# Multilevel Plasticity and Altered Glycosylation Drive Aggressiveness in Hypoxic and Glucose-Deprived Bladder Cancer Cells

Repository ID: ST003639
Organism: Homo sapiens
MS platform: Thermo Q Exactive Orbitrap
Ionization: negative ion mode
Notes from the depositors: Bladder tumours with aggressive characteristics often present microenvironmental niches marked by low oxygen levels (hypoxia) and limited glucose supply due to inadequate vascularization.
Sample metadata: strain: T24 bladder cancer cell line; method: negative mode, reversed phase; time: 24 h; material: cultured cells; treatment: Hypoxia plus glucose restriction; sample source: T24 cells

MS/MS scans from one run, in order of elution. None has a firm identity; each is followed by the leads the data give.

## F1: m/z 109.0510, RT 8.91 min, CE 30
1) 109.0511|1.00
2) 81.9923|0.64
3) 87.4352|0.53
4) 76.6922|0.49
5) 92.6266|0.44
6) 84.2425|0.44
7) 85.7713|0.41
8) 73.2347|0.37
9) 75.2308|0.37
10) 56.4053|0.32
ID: Ion formula probably C3H9O4-. This scan alone may not settle the call. Some main peaks are unassigned, so the spectrum may be mixed.

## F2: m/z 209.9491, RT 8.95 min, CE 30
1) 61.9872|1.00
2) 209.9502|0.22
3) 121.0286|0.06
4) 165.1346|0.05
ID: Reads as inorganic or metal-containing ion. This scan alone may not settle the call.

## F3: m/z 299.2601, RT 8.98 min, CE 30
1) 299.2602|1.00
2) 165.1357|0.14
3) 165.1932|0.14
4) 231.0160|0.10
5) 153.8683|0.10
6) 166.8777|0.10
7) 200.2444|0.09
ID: Ion formula C18H35O3-; adduct and structure open. This scan alone may not settle the call.

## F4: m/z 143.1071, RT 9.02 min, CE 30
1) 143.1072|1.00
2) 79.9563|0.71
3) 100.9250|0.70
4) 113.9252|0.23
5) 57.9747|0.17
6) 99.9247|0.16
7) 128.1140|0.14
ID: Reads as inorganic or metal-containing ion. This scan alone may not settle the call.

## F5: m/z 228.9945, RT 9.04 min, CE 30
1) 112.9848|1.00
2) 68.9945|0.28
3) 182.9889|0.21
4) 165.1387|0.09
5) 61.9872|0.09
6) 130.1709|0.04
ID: Ion formula C4H3F6O4-; adduct and structure open. This scan alone may not settle the call.

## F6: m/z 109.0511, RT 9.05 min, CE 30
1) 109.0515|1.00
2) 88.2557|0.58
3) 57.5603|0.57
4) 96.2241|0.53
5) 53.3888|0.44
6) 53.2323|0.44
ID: Ion formula probably C3H9O4-. This scan alone may not settle the call. Some main peaks are unassigned, so the spectrum may be mixed.

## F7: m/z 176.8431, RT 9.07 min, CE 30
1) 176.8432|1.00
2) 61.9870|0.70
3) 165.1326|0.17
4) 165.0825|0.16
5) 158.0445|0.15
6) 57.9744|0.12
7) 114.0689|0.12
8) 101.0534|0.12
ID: Reads as inorganic or metal-containing ion. This scan alone may not settle the call.

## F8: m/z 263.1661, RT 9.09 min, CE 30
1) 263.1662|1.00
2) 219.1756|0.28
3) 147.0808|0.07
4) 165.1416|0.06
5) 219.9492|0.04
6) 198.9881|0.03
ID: Ion formula probably C16H23O3-. This scan alone may not settle the call.
Peak assignments: 219.1756 C15H23O- (CO2 lost) | 263.1662 C16H23O3- precursor

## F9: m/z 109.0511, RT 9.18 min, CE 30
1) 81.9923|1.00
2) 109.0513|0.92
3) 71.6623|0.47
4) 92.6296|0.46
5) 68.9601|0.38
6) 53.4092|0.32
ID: Ion formula probably C3H9O4-. This scan alone may not settle the call. Some main peaks are unassigned, so the spectrum may be mixed.

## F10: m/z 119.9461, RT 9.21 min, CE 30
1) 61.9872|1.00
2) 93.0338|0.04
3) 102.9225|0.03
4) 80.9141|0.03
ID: Reads as inorganic or metal-containing ion.

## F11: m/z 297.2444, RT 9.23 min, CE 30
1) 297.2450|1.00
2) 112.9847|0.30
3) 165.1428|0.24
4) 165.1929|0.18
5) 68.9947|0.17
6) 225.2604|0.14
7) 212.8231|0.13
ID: Ion formula C18H33O3-; adduct and structure open. This scan alone may not settle the call.

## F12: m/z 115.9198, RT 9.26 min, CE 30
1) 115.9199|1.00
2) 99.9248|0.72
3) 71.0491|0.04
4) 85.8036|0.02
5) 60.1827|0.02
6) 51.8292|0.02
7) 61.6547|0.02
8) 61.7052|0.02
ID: Reads as inorganic or metal-containing ion. This scan alone may not settle the call.

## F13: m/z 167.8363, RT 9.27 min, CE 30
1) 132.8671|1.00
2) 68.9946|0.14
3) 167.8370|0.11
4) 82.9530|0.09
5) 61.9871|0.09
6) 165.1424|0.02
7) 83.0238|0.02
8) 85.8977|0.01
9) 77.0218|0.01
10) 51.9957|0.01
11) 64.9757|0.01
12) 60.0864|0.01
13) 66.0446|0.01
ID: Reads as inorganic or metal-containing ion.

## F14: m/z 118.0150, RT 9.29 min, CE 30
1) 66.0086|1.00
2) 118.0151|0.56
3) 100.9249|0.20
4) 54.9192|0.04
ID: Ion formula probably C3H4NO4-. This scan alone may not settle the call. The spectrum may be mixed.

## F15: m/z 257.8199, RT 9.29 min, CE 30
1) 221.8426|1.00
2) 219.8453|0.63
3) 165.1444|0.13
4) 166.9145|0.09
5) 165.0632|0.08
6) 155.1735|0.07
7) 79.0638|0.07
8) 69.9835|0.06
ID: Reads as inorganic or metal-containing ion. This scan alone may not settle the call.

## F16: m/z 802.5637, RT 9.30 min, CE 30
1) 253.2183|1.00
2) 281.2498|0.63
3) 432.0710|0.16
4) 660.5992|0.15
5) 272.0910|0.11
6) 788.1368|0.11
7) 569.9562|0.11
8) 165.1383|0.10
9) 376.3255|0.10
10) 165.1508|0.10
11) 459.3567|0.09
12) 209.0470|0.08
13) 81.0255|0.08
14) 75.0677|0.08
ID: Ion formula probably C43H81NO10P-. This scan alone may not settle the call.
Peak assignments: 209.0470 C10H9O5- | 253.2183 C16H29O2- | 272.0910 C8H19NO7P- | 281.2498 C18H33O2- | 660.5992 C42H78NO4- (CH3O6P lost)

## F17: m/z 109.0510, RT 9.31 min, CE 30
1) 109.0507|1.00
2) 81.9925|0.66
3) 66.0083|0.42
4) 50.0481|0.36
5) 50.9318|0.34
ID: Ion formula probably C3H9O4-. This scan alone may not settle the call. Some main peaks are unassigned, so the spectrum may be mixed.

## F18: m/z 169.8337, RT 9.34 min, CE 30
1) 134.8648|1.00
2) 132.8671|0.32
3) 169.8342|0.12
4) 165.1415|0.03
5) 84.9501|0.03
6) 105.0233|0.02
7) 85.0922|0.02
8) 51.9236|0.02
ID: Reads as inorganic or metal-containing ion.

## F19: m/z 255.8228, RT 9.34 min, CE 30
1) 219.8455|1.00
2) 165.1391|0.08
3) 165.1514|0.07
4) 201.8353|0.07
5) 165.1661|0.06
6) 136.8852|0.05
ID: Reads as inorganic or metal-containing ion.
